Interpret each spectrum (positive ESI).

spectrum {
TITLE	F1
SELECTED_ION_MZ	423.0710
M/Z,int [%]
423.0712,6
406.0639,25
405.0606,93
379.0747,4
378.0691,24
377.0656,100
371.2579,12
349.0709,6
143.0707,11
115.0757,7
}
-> Ion C22H15O9+, likely [M+H]+ of C22H14O9; structure open. Elutes at 9.4 min.
Peaks:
  349.0709 = C20H13O6+ (loss of C2H2O3)
  377.0656 = C21H13O7+ (loss of CH2O2)
  405.0606 = C22H13O8+ (loss of H2O)
  423.0712 = precursor

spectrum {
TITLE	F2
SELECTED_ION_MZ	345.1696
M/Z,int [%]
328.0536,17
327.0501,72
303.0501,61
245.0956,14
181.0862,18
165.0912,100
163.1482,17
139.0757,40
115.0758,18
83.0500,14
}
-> Tentative composition C20H25O5+. Elutes at 9.4 min.
Peaks:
  83.0500 = C5H7O+
  115.0758 = C6H11O2+
  139.0757 = C8H11O2+
  163.1482 = C12H19+
  165.0912 = C10H13O2+
  181.0862 = C10H13O3+

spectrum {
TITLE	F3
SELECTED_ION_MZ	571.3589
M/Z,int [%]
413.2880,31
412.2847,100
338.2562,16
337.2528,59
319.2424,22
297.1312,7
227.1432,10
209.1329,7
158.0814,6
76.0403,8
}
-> Tentative composition C29H51N2O9+. Elutes at 9.4 min.

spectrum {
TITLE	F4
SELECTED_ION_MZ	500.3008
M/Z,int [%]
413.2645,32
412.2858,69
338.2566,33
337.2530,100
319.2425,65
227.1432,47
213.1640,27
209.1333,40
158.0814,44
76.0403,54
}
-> Tentative composition C29H42NO6+. Another ion of the same compound would help confirm this. Elutes at 9.4 min.
Peaks:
  76.0403 = C2H6NO2+
  158.0814 = C7H12NO3+
  209.1333 = C16H17+
  213.1640 = C16H21+
  227.1432 = C16H19O+
  319.2425 = C24H31+
  337.2530 = C24H33O+
  412.2858 = C26H38NO3+ (loss of C3H4O3)

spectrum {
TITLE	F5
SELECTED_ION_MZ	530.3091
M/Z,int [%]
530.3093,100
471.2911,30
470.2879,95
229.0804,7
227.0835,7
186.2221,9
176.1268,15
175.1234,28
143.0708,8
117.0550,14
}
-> Ion C28H45NNaO7+, likely [M+Na]+ of C28H45NO7; structure open. Elutes at 9.4 min.
Peaks:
  117.0550 = C5H9O3+
  186.2221 = C12H28N+
  470.2879 = C26H41NNaO5+ (loss of C2H4O2)
  530.3093 = precursor

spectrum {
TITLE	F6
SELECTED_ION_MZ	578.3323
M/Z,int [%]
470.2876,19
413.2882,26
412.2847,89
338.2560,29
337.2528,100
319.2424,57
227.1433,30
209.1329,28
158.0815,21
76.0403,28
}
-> Small ions: 158.0815 C7H12NO3+. Elutes at 9.4 min.

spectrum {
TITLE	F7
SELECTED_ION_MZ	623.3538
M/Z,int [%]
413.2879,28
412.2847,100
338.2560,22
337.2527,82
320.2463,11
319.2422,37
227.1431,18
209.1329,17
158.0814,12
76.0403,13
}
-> Formula candidates: C32H51N2O10+ (87% of fragment height). Elutes at 9.4 min.

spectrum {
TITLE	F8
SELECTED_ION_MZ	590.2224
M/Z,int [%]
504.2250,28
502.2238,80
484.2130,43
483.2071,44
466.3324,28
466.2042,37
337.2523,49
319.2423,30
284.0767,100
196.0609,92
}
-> Tentative composition C29H36NO12+. Elutes at 9.4 min.
Peaks:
  196.0609 = C9H10NO4+
  284.0767 = C12H14NO7+
  319.2423 = C24H31+
  337.2523 = C24H33O+
  484.2130 = C27H32O8+•
  504.2250 = C26H34NO9+ (loss of C3H2O3)

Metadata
Species: Fusarium fujikuroi
Instrument: Q Exactive
Material: culture extract
Treatment: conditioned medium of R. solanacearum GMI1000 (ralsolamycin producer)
Medium: high-nitrogen ICI medium (60 mM NH4NO3)
Title: Fusarium
